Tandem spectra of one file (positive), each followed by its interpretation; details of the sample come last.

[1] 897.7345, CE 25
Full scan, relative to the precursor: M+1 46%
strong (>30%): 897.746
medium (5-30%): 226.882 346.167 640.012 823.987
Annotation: The ion is C55H102KO6+. Another ion of the same compound would help confirm this. Observed at 9 s.

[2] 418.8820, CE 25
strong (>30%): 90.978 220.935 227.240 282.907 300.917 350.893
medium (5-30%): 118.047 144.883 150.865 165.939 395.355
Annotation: Likely inorganic or metal-containing ion. (p = 0.80). Observed at 49 s.

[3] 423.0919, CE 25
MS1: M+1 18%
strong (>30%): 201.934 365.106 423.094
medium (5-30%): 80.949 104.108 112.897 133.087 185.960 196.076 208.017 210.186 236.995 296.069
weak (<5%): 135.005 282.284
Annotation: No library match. No confident formula. Low-mass fragments fit 133.087 C6H13O3+, 104.108 C5H14NO+. Observed at 64 s.

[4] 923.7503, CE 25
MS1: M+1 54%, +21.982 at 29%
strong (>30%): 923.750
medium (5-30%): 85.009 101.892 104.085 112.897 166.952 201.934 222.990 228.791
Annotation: Best ion formula, uncertain: C57H104KO6+. Another ion of the same compound would help confirm this. Observed at 76 s.

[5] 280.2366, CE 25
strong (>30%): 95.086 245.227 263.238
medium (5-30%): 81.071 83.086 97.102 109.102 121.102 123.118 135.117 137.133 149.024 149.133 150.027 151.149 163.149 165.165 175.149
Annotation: The ion is C18H31O2+. The selected precursor is its M+1 isotope peak. (p = 0.98) The spectrum may be mixed. Observed at 159 s.

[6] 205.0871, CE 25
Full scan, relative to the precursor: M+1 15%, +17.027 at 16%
strong (>30%): 149.024 [C8H5O3+ loss of C4H8]
weak (<5%): 84.961 90.977 93.071 121.029 121.102 135.118 159.118 167.034 187.113 187.149 199.990 205.088 [C12H13O3+ precursor]
Annotation: [M+H-H2O]+ of C12H14O4; probably Monobutyl phthalate, CCCCOC(=O)c1ccccc1C(=O)O or a near isomer. Class: Benzene and substituted derivatives. (p = 0.85). Observed at 206 s.
Chance of each structure for C12H14O4 [M+H-H2O]+: 0.40 Monobutyl phthalate, CCCCOC(=O)c1ccccc1C(=O)O; 0.60 other

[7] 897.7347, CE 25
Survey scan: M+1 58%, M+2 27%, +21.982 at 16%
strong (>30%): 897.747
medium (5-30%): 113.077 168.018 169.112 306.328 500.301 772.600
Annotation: The ion is C55H102KO6+. Another ion of the same compound would help confirm this. Observed at 220 s.

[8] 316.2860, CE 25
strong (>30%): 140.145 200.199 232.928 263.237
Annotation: The ion is C18H38NO3+. The spectrum may be mixed. Observed at 250 s.

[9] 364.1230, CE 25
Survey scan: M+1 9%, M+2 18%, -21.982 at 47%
strong (>30%): 143.032 [C4H8NaO4+] 244.081 [C8H15NNaO6+] 364.122 [C12H23NNaO10+ precursor]
medium (5-30%): 90.978 122.033 144.883 348.807
Annotation: Best ion formula, uncertain: C12H23NNaO10+. A better scan would help confirm this. (p = 0.78). Observed at 275 s.

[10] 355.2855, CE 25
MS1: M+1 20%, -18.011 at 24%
strong (>30%): 355.286 [C21H39O4+ precursor]
medium (5-30%): 81.071 [C6H9+] 83.086 [C6H11+] 95.086 [C7H11+] 97.102 [C7H13+] 109.102 [C8H13+] 111.118 [C8H15+] 121.102 [C9H13+] 123.118 [C9H15+] 149.133 [C11H17+] 155.144 [C10H19O+] 163.150 [C12H19+] 245.228 [C18H29+] 263.238 [C18H31O+ loss of C3H8O3] 285.011 299.261 [C18H35O3+ loss of C3H4O] 308.901 327.829
Annotation: The ion is C21H39O4+. (p = 0.99). Observed at 325 s.

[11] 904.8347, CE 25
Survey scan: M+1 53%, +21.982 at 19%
strong (>30%): 577.519 603.536 604.539 605.552
medium (5-30%): 81.071 89.060 103.045 229.880 282.237 339.692 631.566
Annotation: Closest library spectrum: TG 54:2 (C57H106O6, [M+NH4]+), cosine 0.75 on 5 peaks; too weak to name it. No confident formula. Low-mass fragments fit 89.060 C4H9O2+, 81.071 C6H9+. Possible markers: 89.060 (polyethylene glycol unit). Observed at 401 s.

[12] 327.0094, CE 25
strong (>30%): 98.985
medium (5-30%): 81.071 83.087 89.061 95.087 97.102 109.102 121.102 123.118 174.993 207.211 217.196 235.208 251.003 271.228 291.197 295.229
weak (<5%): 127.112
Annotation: The ion is C9H19Cl3O4P+. The spectrum may be mixed. Observed at 449 s.

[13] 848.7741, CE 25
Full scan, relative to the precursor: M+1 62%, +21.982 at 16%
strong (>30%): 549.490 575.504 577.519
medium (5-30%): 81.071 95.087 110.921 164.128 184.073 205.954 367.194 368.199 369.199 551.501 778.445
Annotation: The ion is C53H102NO6+. A better scan would help confirm this. Observed at 465 s.

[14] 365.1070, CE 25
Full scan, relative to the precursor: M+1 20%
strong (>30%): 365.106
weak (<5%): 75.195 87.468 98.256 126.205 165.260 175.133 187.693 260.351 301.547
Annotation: The ion is C12H22NaO11+. A better scan would help confirm this. Observed at 470 s.

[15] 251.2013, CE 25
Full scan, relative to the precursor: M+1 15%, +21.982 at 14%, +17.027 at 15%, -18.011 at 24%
strong (>30%): 98.985 251.202 [C16H27O2+ precursor]
medium (5-30%): 79.055 [C6H7+] 81.071 [C6H9+] 93.071 [C7H9+] 95.086 [C7H11+] 107.086 [C8H11+] 109.102 [C8H13+] 119.086 [C9H11+] 121.102 [C9H13+] 123.118 [C9H15+] 133.102 [C10H13+] 135.117 [C10H15+] 145.101 147.119 [C11H15+] 215.181 [C16H23+ loss of 2 H2O] 233.191 241.988
Annotation: The ion is C16H27O2+. (p = 1.00). Observed at 493 s.

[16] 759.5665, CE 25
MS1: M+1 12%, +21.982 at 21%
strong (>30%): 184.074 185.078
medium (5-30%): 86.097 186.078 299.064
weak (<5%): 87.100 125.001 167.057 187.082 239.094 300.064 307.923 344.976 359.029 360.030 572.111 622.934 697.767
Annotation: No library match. Formula candidates: C41H80N2O8P+, score 0.19. Low-mass fragments fit 86.097 C5H12N+. Observed at 517 s.

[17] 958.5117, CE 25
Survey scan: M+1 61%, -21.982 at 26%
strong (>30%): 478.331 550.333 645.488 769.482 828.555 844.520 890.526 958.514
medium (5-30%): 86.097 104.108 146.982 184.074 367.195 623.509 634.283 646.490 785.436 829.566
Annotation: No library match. No confident formula. Low-mass fragments fit 104.108 C5H14NO+, 86.097 C5H12N+. Observed at 522 s.

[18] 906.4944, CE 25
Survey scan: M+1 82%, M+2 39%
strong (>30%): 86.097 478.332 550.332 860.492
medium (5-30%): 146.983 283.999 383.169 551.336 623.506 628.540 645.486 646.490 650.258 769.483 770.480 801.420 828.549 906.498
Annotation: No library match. No confident formula. Precursor loses CH2O2 to 860.492. Low-mass fragments fit 86.097 C5H12N+. Observed at 522 s.

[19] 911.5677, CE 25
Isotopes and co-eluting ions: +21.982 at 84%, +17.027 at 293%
strong (>30%): 651.538
medium (5-30%): 81.071 [C6H9+] 91.055 [C7H7+] 93.071 [C7H9+] 95.086 [C7H11+] 105.071 [C8H9+] 109.102 [C8H13+] 117.071 [C9H9+] 119.087 [C9H11+] 131.086 [C10H11+] 341.307 [C21H41O3+]
weak (<5%): 79.055 [C6H7+] 83.086 [C6H11+] 107.086 129.071 133.102 293.227 367.264
Annotation: Likely the lipid PI 40:6 (C49H83O13P, [M+H]+). (p = 0.76). Observed at 526 s.

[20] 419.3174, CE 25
strong (>30%): 85.102 [C6H13+] 149.024 [C8H5O3+]
medium (5-30%): 78.666 108.840 109.175 142.752
Annotation: Ion C26H43O4+, likely [M+H]+ of C26H42O4; structure open. Class: Benzene and substituted derivatives. (p = 0.94). Observed at 545 s.
Chance of each structure for C26H42O4 [M+H]+: 0.30 Diisononyl phthalate, CC(C)CCCCCCOC(=O)c1ccccc1C(=O)OCCCCCCC(C)C; 0.07 Bis(3,5,5-trimethylhexyl) phthalate, CC(CCOC(=O)c1ccccc1C(=O)OCCC(C)CC(C)(C)C)CC(C)(C)C; 0.07 Dinonyl phthalate, CCCCCCCCCOC(=O)c1ccccc1C(=O)OCCCCCCCCC; 0.05 Octyl decyl phthalate, CCCCCCCCCCOC(=O)c1ccccc1C(=O)OCCCCCCCC; 0.51 other

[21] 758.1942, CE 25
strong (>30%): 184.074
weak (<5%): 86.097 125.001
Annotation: Likely multiply charged ion. Another ion of the same compound would help confirm this. (p = 0.90). Observed at 555 s.

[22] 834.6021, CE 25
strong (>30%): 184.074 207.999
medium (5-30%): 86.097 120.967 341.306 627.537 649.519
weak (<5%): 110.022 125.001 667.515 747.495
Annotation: Ion C48H85NO8P+, likely [M+H]+ of C48H84NO8P; structure open. The spectrum may be mixed. Observed at 558 s.

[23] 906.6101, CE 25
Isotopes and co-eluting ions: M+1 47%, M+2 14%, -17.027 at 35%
strong (>30%): 629.553 [C41H73O4+]
medium (5-30%): 760.489
weak (<5%): 81.071 83.086 93.071 95.087 97.102 107.087 109.102 123.118 146.983 163.148 267.270 305.982 341.308 623.502 624.510 806.565
Annotation: Ion C47H89NO13P+, likely [M+NH4]+ of C47H85O13P; structure open. Class: Glycerophospholipids. (p = 0.83). Observed at 574 s.

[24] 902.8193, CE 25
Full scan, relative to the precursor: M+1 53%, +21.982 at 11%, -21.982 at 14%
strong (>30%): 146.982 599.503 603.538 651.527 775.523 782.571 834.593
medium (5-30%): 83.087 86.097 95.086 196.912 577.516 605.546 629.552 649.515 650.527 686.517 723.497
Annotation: The ion is C57H108NO6+. A better scan would help confirm this. Much of the strong signal is not assigned to this ion. Observed at 619 s.

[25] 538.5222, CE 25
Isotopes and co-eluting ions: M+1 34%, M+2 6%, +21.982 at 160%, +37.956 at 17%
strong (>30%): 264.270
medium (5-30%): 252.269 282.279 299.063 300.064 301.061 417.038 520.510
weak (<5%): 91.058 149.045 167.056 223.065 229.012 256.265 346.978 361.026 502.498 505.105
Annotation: The ion is C34H68NO3+. Observed at 622 s.

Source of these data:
Species: Mus musculus
Acquired on: Thermo Q Exactive Plus Orbitrap
Sample: genotype: wild type; treatment: high-fat diet; material: liver; time: 16 weeks; method: positive mode, reversed phase C18
Title: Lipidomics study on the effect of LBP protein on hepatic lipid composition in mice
